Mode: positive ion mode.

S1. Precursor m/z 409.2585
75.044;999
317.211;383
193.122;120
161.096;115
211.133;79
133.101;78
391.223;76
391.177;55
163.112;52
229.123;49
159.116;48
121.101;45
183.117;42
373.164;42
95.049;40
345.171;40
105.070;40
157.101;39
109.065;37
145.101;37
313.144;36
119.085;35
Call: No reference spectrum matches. No confident formula. By mass alone: 163.112 C11H15O+, 133.101 C10H13+, 75.044 C3H7O2+. Retention time: 366 s.

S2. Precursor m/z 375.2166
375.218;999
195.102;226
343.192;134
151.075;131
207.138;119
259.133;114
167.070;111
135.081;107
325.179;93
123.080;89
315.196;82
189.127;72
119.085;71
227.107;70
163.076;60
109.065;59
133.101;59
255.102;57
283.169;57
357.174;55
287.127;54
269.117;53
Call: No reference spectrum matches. No confident formula. By mass alone: 135.081 C9H11O+, 133.101 C10H13+, 123.080 C8H11O+, 119.085 C9H11+, 109.065 C7H9O+. Retention time: 366 s.

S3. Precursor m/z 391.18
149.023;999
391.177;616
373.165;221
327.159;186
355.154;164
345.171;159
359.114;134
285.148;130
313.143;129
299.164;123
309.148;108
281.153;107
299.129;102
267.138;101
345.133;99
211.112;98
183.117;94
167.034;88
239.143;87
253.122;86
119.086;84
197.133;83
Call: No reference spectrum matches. No confident formula. By mass alone: 119.086 C9H11+. Retention time: 368 s.

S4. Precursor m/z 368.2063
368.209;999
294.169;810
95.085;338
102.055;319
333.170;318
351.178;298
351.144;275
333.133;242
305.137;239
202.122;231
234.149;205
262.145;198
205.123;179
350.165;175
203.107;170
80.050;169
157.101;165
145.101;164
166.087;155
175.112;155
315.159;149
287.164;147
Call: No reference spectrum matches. No confident formula. By mass alone: 166.087 C9H12NO2+, 157.101 C12H13+, 102.055 C4H8NO2+, 95.085 C7H11+, 80.050 C5H6N+. Retention time: 369 s.

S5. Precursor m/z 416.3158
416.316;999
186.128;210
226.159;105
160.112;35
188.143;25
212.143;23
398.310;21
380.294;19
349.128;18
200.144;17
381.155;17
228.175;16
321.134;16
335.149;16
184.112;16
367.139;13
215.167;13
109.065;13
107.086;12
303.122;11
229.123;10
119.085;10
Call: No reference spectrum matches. No confident formula. By mass alone: 160.112 C11H14N+, 109.065 C7H9O+, 107.086 C8H11+. Retention time: 371 s.

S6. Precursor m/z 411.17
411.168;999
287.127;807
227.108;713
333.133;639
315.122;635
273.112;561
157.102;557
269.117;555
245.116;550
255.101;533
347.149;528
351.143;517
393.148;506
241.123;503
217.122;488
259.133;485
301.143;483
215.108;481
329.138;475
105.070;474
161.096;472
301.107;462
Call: Probably not a sample metabolite as such: calcium adduct ion, CaC16H34NO6Cl+. Retention time: 372 s.

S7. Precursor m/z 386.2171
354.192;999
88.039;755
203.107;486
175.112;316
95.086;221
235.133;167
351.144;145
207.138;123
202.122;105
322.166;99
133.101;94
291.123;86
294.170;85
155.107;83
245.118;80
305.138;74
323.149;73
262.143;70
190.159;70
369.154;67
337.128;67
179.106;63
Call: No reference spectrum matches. No confident formula. By mass alone: 155.107 C9H15O2+, 133.101 C10H13+, 95.086 C7H11+, 88.039 C3H6NO2+. Retention time: 373 s.

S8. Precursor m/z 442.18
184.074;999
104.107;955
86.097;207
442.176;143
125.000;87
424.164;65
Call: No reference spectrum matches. No confident formula. By mass alone: 104.107 C5H14NO+, 86.097 C5H12N+. Retention time: 373 s.

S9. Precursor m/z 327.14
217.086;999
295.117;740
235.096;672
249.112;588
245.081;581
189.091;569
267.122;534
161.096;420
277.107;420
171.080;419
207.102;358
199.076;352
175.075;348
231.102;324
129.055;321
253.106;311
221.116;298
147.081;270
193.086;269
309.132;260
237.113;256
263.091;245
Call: Probably not a sample metabolite as such: calcium adduct ion, CaC16H28O2Cl+. Retention time: 374 s.

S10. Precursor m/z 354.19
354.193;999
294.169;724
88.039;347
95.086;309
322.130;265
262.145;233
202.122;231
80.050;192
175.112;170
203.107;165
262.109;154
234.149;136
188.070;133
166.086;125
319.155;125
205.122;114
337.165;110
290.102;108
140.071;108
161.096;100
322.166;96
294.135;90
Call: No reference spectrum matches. No confident formula. By mass alone: 140.071 C7H10NO2+, 95.086 C7H11+, 88.039 C3H6NO2+, 80.050 C5H6N+. Retention time: 374 s.

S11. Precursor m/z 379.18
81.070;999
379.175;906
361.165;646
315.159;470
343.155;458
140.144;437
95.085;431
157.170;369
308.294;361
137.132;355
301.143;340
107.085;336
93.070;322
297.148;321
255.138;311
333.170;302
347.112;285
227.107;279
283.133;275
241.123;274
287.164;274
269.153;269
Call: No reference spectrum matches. No confident formula. By mass alone: 157.170 C9H21N2+, 140.144 C9H18N+, 137.132 C10H17+, 107.085 C8H11+, 95.085 C7H11+, 93.070 C7H9+, 81.070 C6H9+. Retention time: 375 s.

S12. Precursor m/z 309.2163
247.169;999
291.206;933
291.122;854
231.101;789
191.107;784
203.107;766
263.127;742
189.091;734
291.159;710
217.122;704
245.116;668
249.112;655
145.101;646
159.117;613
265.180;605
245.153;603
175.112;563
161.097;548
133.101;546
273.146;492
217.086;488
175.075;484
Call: Probably not a sample metabolite as such: calcium adduct ion, CaC11H33N4O3+. Retention time: 375 s.

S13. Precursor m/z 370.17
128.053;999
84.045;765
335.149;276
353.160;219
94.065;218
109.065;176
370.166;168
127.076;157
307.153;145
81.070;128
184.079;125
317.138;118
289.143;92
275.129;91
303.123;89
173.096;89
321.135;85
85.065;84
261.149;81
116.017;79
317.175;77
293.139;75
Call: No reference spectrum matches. No confident formula. By mass alone: 127.076 C7H11O2+, 109.065 C7H9O+, 94.065 C6H8N+, 85.065 C5H9O+, 84.045 C4H6NO+, 81.070 C6H9+. Retention time: 376 s.

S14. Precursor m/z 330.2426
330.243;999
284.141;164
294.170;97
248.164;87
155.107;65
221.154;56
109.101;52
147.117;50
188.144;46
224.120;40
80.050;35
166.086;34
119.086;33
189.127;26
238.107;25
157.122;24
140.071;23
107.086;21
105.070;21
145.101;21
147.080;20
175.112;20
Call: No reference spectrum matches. No confident formula. By mass alone: 157.122 C9H17O2+, 155.107 C9H15O2+, 147.117 C11H15+, 140.071 C7H10NO2+, 119.086 C9H11+, 109.101 C8H13+, 107.086 C8H11+, 105.070 C8H9+, 80.050 C5H6N+. Retention time: 376 s.

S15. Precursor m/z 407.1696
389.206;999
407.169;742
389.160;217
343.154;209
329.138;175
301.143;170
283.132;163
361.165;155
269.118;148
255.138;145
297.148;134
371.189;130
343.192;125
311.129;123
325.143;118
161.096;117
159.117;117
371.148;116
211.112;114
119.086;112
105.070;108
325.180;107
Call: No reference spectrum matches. No confident formula. By mass alone: 159.117 C12H15+, 119.086 C9H11+, 105.070 C8H9+. Retention time: 378 s.

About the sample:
Source given for the study: environmental samples
Instrument: Q Exactive
Sample: material: seawater dissolved organic matter; method: C18 reverse phase, positive ESI, Q Exactive; latitude and longitude as deposited: 34.85 N, 121.55 W; extract: PPL solid-phase extraction, methanol elution
Dataset: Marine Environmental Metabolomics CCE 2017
